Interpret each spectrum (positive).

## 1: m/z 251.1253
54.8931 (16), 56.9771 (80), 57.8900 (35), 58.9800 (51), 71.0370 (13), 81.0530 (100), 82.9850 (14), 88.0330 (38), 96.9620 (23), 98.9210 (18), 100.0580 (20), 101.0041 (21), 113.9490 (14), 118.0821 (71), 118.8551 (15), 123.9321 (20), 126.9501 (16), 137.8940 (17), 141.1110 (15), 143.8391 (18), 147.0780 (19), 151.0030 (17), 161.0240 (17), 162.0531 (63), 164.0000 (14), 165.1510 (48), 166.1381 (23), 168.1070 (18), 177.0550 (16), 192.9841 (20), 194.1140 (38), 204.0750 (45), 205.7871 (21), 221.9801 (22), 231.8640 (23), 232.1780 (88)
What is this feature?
Best ion formula, uncertain: C12H20NaO4+. This ion alone may not settle the call. Some main peaks are unassigned, so the spectrum may be mixed. It comes off at 0.2 min.

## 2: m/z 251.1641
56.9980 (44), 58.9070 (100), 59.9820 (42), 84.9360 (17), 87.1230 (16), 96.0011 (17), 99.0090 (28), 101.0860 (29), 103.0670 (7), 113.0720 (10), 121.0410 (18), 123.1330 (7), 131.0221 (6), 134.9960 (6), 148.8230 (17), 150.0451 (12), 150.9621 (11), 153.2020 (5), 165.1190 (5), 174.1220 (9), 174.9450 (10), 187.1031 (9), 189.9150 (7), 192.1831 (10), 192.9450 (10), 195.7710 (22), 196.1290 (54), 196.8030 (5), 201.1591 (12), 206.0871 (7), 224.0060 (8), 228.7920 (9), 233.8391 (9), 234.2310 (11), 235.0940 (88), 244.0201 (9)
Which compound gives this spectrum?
Best ion formula, uncertain: C15H23O3+. Some main peaks are unassigned, so the spectrum may be mixed. It comes off at 0.2 min.

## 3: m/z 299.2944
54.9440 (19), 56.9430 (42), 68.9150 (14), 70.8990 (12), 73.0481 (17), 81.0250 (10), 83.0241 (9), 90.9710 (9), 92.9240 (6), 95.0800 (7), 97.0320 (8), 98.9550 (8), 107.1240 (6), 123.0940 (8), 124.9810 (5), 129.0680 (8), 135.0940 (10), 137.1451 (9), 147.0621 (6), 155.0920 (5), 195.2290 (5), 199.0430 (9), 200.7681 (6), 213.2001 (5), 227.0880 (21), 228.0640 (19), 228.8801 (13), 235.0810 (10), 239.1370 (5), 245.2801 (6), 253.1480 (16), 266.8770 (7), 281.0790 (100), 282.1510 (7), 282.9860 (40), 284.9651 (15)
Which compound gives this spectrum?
Best ion formula, uncertain: C19H39O2+. It comes off at 0.2 min.

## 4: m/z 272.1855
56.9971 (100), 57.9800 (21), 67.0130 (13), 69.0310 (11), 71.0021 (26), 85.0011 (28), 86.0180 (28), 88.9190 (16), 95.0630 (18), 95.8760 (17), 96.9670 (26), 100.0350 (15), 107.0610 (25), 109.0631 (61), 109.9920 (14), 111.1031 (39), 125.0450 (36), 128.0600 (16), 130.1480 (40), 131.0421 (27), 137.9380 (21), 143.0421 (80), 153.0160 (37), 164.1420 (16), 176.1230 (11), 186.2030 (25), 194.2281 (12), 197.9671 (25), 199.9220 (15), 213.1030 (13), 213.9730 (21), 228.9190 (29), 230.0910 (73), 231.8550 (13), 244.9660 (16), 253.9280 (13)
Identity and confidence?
Best ion formula, uncertain: C14H26NO4+. Some main peaks are unassigned, so the spectrum may be mixed. It comes off at 0.2 min.

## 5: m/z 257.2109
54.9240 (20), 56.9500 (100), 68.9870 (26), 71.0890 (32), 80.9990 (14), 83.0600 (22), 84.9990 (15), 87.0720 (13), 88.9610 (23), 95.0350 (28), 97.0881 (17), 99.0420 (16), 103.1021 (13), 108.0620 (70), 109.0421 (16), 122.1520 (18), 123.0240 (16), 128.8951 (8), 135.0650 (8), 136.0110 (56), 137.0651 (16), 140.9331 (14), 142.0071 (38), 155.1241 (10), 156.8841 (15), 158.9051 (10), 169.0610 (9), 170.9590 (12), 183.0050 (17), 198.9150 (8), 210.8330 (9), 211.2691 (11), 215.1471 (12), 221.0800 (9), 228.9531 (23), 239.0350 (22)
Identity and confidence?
No confident formula. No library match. It comes off at 0.2 min.

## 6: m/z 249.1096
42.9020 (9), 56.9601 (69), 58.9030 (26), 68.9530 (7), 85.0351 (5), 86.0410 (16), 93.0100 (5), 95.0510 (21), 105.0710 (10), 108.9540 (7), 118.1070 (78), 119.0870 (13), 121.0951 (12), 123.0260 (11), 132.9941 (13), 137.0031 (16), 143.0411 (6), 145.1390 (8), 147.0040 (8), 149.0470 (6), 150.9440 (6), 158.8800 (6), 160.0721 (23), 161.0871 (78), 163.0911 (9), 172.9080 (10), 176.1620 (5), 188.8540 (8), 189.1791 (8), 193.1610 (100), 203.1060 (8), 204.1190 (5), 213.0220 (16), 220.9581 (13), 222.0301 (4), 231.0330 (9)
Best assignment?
Best ion formula, uncertain: C12H18NaO4+. This ion alone may not settle the call. Some main peaks are unassigned, so the spectrum may be mixed. It comes off at 0.2 min.

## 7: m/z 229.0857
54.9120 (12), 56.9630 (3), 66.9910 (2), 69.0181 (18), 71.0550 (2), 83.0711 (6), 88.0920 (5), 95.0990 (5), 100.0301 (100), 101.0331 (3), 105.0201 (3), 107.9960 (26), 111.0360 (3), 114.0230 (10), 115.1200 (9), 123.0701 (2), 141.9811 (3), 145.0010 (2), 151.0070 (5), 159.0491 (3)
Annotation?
Candidate ion formulas, none certain: C14H13O3+ (score 0.16, explains 18%). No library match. It comes off at 0.2 min.

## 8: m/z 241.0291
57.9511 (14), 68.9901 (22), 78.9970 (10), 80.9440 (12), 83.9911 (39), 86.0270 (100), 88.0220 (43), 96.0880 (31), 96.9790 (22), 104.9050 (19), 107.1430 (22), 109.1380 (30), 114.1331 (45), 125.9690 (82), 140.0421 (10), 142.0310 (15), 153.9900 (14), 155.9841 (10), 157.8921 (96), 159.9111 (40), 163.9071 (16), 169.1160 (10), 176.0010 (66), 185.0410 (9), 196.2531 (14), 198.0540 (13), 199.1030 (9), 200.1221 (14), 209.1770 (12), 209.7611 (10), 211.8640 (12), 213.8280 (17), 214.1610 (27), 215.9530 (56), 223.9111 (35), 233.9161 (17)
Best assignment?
No confident formula. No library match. It comes off at 0.2 min.

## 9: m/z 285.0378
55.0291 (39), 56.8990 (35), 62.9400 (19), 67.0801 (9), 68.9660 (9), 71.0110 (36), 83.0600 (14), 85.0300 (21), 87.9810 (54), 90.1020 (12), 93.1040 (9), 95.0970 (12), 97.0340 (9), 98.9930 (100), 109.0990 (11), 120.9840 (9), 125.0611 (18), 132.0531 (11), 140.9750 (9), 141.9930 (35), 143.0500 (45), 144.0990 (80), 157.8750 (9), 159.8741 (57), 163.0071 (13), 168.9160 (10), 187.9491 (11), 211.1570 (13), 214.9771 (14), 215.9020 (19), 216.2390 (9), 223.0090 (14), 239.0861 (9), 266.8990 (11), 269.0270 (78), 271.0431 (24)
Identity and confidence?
No confident formula. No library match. It comes off at 0.2 min.

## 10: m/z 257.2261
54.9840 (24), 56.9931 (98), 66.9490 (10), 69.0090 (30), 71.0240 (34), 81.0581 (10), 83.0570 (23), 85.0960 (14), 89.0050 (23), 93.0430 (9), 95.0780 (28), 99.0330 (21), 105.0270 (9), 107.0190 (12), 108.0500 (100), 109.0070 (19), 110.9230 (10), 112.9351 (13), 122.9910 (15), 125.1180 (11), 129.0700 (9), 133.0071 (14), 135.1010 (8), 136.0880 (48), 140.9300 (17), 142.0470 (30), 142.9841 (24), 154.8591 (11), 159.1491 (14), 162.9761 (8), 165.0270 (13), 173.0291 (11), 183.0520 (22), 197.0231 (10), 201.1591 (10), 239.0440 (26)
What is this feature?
No confident formula. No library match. It comes off at 0.2 min.

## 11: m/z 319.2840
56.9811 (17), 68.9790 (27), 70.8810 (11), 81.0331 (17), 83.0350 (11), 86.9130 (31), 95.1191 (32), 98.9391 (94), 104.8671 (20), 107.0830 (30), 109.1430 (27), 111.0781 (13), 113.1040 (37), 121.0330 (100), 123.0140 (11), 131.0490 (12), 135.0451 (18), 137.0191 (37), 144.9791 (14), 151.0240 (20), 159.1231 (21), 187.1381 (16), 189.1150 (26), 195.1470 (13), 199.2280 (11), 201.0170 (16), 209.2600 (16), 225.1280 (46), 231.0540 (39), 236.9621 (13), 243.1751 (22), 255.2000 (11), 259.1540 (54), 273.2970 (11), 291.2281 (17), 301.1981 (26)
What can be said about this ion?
No confident formula. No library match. It comes off at 0.2 min.

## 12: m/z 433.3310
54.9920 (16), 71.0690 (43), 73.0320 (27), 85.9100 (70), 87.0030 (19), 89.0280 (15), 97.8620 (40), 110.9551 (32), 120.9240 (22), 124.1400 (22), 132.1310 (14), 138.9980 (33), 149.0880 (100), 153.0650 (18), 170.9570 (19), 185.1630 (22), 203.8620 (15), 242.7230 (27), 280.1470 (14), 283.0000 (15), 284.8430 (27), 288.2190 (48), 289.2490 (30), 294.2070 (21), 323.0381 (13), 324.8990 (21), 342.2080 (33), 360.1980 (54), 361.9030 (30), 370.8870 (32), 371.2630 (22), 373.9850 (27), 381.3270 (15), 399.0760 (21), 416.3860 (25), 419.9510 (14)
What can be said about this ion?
Best ion formula, uncertain: C27H45O4+. Some main peaks are unassigned, so the spectrum may be mixed. It comes off at 0.2 min.

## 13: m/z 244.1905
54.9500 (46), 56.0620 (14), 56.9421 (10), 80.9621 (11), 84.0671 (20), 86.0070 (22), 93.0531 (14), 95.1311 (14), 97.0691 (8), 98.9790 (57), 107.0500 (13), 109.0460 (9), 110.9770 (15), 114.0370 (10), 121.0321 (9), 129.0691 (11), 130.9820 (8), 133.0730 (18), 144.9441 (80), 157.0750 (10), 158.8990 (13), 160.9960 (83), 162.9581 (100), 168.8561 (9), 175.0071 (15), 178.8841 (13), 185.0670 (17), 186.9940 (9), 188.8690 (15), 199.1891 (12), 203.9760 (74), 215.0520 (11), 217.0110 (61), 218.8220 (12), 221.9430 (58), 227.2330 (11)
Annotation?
Best ion formula, uncertain: C13H26NO3+. Some main peaks are unassigned, so the spectrum may be mixed. It comes off at 0.2 min.

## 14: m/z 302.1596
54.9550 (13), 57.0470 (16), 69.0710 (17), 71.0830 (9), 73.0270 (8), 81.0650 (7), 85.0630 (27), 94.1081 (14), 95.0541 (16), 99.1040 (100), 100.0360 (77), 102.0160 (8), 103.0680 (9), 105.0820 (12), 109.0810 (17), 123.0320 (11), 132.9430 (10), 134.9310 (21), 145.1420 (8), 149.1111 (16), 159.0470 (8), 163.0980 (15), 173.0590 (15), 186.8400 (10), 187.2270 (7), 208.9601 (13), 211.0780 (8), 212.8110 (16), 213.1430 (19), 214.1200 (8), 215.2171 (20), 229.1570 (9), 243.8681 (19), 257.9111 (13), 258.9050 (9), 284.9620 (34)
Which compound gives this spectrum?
Best ion formula, uncertain: C14H24NO6+. This scan alone may not settle the call. Some main peaks are unassigned, so the spectrum may be mixed. It comes off at 0.2 min.

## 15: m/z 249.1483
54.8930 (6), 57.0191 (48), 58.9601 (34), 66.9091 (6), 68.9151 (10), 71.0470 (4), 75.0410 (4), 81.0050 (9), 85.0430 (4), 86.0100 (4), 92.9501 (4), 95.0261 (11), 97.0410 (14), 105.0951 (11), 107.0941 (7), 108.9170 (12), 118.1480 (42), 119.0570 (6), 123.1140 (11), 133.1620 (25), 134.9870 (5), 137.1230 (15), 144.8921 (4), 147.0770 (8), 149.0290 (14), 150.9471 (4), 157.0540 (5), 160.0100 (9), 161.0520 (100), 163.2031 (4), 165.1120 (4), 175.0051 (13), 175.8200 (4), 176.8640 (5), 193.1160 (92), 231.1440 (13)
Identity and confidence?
Ion formula C15H21O3+; adduct and structure open. This scan alone may not settle the call. Some main peaks are unassigned, so the spectrum may be mixed. It comes off at 0.2 min.

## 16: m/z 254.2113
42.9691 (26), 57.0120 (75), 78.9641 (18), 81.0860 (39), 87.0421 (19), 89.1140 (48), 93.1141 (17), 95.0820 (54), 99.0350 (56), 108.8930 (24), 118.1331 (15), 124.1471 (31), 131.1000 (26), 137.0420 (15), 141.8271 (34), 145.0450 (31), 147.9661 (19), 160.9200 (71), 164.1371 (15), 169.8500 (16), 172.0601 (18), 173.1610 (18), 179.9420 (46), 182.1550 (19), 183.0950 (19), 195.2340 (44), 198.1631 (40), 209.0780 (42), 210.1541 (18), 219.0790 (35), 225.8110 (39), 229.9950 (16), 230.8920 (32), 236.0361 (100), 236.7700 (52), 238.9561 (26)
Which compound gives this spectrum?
Best ion formula, uncertain: C15H28NO2+. Some main peaks are unassigned, so the spectrum may be mixed. It comes off at 0.2 min.

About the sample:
Organism: Homo sapiens
MS platform: Orbitrap Eclipse
Study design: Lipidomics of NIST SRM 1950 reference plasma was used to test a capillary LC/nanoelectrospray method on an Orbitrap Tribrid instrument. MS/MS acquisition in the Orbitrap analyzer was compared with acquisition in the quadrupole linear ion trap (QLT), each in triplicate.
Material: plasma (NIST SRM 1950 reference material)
Method: MS/MS in quadrupole linear ion trap
Title: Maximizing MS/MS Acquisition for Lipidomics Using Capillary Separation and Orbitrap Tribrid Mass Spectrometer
